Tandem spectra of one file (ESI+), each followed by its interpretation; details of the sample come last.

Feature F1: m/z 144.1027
144.1032 100% precursor; 102.0539 4% C4H8NO2+; 98.0985 4% C6H12N+; 86.0609 3%; 85.0592 37%; 84.0808 18% C5H10N+; 84.0464 5% C4H6NO+; 67.0169 8% C4H3O+
The ion is C7H14NO2+. RT = 0.3 min

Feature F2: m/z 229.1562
229.1558 90% precursor; 170.0855 3%; 143.0894 6%; 142.0869 100% C7H12NO2+; 124.0747 6% C7H10NO+; 114.0916 4%; 114.0561 5% C5H8NO2+; 100.0750 3%; 98.0606 3%; 96.0815 10% C6H10N+;
70.0651 21% C4H8N+
[M]+ of C11H21N2O3; best candidate, uncertain: Tmap, CC(C(=O)N1CCCC1C(=O)[O-])[N+](C)(C)C. RT = 0.3 min.
Possible structures (probability): Tmap, CC(C(=O)N1CCCC1C(=O)[O-])[N+](C)(C)C as [M]+ (0.67); C[N+](C)(C)CCC(=O)N1CCCC1C(=O)O as [M]+ (in silico) (0.03); other (0.30)

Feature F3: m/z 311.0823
311.0817 15% precursor; 245.1044 11% C12H13N4O2+; 230.0807 5%; 218.0242 10% C6H8N3O4S+; 173.0593 9%; 157.0804 7%; 156.0776 100% C6H10N3O2+; 156.0121 37% C6H6NO2S+; 155.0691 6%; 154.0620 10% C6H8N3O2+;
141.0538 5% C7H9O3+; 127.0508 4%; 109.0482 3%; 108.0447 38% C6H6NO+; 92.0497 20% C6H6N+
[M+H]+ of C12H14N4O4S, probably Sulfadimethoxine, COc1cc(NS(=O)(=O)c2ccc(N)cc2)nc(OC)n1. RT = 3.9 min.
Possible structures for C12H14N4O4S [M+H]+ (probability): Sulfadimethoxine, COc1cc(NS(=O)(=O)c2ccc(N)cc2)nc(OC)n1 (0.79); sulphamoprine, COc1cc(OC)nc(NS(=O)(=O)c2ccc(N)cc2)n1 (0.09); Sulfadoxine, COc1ncnc(NS(=O)(=O)c2ccc(N)cc2)c1OC (0.05); other (0.07)

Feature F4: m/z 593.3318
591.3165 20%; 471.2685 15% C30H35N2O3+; 470.2623 19% C26H36N3O5+; 469.2529 9% C30H33N2O3+; 468.2514 13%; 467.2432 5% C28H35O6+; 345.1789 40%; 344.1728 93%; 343.1655 100%; 135.0039 6% C2H3N2O5+
Ion C33H45N4O6+, likely [M+H]+ of C33H44N4O6; structure open. Likely class: Tetrapyrroles and derivatives. RT = 4.1 min.
Possible structures for C33H44N4O6 [M+H]+ (probability): CCC1=C(C)C(=O)NC1CC1=NC(=Cc2[nH]c(CC3NC(=O)C(CC)C3C)c(C)c2CCC(=O)O)C(CCC(=O)O)=C1C (in silico) (0.12); CCC=C(C)C(Cc1[nH]c(C=C2N=C(CC3NC(=O)C(C)=C3CC)C(C)=C2CCC(=O)O)c(CCC(=O)O)c1C)NC=O (0.04); other (0.84)

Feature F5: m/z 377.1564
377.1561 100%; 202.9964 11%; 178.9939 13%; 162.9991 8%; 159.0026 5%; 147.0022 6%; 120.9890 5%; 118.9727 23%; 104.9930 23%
Ranked ion formulas (unconfirmed): C16H29N2O4S2+ 0.21. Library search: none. RT = 4.5 min

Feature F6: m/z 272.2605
272.2635 14%; 256.2615 6%; 255.2510 22%; 254.2495 100% C16H32NO+; 118.0843 5%; 101.0779 4%; 100.0763 14% C5H10NO+; 86.0589 5% C4H8NO+
Ion C16H34NO2+, likely [M+H]+ of C16H33NO2; structure open. RT = 5.4 min.
Possible structures for C16H33NO2 [M+H]+ (probability): CCCCCCCCCCCCN1CCOC(O)C1 (in silico) (0.11); other (0.89)

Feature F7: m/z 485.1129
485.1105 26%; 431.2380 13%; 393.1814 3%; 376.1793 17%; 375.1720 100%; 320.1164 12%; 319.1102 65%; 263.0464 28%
The ion is C23H21F3N2NaO3S+. Another ion of the same compound would help confirm this. Much of the strong signal is not assigned to this ion. RT = 7.8 min

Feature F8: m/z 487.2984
431.2353 11% C25H36O4P+; 377.1816 9%; 376.1769 31%; 375.1718 100% C21H28O4P+; 320.1153 29%; 319.1119 96% C17H20O4P+; 264.0484 6%; 263.0484 63%
[M+H]+ of C29H43O4P; best candidate, uncertain: CC(C)(C)c1cc2c(c(C(C)(C)C)c1)OP(=O)(O)Oc1c(cc(C(C)(C)C)cc1C(C)(C)C)C2. Likely class: Organic phosphoric acids and derivatives. RT = 7.9 min.
Possible structures for C29H43O4P [M+H]+ (probability): CC(C)(C)c1cc2c(c(C(C)(C)C)c1)OP(=O)(O)Oc1c(cc(C(C)(C)C)cc1C(C)(C)C)C2 (0.58); other (0.42)

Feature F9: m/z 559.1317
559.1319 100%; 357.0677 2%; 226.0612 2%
Reads as siloxane background ion. A better scan would help confirm this. RT = 8.5 min

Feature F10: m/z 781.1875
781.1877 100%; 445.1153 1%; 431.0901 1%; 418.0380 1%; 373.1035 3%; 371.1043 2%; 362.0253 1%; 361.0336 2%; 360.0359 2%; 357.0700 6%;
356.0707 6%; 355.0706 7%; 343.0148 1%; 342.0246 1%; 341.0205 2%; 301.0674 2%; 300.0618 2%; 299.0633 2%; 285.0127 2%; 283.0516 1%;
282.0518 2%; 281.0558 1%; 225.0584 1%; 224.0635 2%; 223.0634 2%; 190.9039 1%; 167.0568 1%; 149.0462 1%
Reads as siloxane background ion. RT = 10.1 min

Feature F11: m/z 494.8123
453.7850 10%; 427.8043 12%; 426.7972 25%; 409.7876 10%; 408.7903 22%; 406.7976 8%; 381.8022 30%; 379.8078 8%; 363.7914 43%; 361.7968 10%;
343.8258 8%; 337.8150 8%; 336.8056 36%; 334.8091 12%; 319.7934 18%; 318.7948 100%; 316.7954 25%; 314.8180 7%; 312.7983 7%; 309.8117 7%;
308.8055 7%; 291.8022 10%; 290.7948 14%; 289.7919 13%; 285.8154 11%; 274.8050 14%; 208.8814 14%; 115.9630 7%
Reads as inorganic or metal-containing ion. RT = 10.4 min

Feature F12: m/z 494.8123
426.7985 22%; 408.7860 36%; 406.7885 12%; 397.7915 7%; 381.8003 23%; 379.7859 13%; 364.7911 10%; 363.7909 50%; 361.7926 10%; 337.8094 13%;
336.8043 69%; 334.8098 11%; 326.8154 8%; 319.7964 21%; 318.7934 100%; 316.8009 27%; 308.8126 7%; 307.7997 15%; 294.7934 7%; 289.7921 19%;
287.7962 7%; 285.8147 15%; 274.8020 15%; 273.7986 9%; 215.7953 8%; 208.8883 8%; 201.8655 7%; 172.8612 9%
Reads as inorganic or metal-containing ion. RT = 10.9 min

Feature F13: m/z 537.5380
489.8027 4%; 471.7982 4%; 453.7884 10%; 426.8005 6%; 408.7897 11%; 381.8019 10%; 363.7910 10%; 336.8081 4%; 318.7904 10%; 300.3071 6%;
299.3079 29% C18H39N2O+; 283.2852 25%; 282.2815 100% C18H36NO+; 281.2971 16% C18H37N2+
[M+H]+ of C34H68N2O2; a weak lead is N-[2-(hexadecanoylamino)ethyl]hexadecanamide, CCCCCCCCCCCCCCCC(=O)NCCNC(=O)CCCCCCCCCCCCCCC or something close to it. Likely class: Fatty Acyls. RT = 11.4 min.
Possible structures for C34H68N2O2 [M+H]+ (probability): N-[2-(hexadecanoylamino)ethyl]hexadecanamide, CCCCCCCCCCCCCCCC(=O)NCCNC(=O)CCCCCCCCCCCCCCC (0.66); other (0.34)

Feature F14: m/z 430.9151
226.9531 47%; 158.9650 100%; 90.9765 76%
Reads as inorganic or metal-containing ion. RT = 12.1 min

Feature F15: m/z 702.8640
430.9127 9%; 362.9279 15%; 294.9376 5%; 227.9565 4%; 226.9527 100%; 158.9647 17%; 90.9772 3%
Probably not a sample metabolite as such: salt cluster ion, C7H14O21P2Na9+. A better scan would help confirm this. RT = 12.1 min

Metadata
Sample origin: Homo sapiens
Acquired on: maXis
Preparation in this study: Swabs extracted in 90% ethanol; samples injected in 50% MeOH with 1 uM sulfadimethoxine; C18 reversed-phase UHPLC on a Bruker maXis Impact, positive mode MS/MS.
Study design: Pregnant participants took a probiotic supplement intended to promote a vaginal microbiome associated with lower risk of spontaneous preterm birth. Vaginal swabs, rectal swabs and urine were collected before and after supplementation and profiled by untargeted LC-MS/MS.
Clinical group: pregnant
Method: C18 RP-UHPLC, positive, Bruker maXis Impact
Treatment: after probiotic supplement
Material: urine
Title: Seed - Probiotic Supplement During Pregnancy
